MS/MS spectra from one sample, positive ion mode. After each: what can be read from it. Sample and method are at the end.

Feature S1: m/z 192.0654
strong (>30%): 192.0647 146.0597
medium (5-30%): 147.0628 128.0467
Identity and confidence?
[M+H]+ of C10H9NO3, probably (2-oxo-2,3-dihydro-1H-indol-3-yl)acetic acid, O=C(O)CC1C(O)=Nc2ccccc21. A better scan would help confirm this. (p = 0.73). Retention 2.3 min.
Possible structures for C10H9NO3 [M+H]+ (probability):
73% (2-oxo-2,3-dihydro-1H-indol-3-yl)acetic acid, O=C(O)CC1C(O)=Nc2ccccc21
3% 4-hydroxy-1,2-dihydroquinoline-2-carboxylic acid, O=C(O)C1C=C(O)c2ccccc2N1
24% other
Fragment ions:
146.0597 = C9H8NO+ (loss of CH2O2)
192.0647 = precursor

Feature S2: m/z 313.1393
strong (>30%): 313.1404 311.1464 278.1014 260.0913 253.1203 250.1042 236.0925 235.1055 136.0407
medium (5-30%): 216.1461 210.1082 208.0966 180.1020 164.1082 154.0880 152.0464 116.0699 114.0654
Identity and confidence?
Neutral losses: H2O + NH3 to 278.1014. By mass alone: 116.0699 C5H10NO2+, 114.0654 C4H8N3O+. Retention 2.3 min.

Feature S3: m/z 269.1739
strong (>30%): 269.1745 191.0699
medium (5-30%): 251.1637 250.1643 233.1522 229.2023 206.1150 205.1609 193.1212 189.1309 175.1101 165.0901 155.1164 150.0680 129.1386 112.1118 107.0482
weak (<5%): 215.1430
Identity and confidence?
C15H25O4+; most likely C15H24O4 as [M+H]+. No structure assigned. Retention 2.3 min.

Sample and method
Sample origin: Mus musculus
MS platform: Bruker impact HD (Q-TOF)
Preparation in this study: Tissue and biofluid extracts analysed by LC-MS/MS on a Bruker impact HD Q-TOF.
Run details: time: embryonic day 17.5
Dataset: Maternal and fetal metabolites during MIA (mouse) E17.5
Keywords: Microbiome, pregnancy, fetomaternal
Accession: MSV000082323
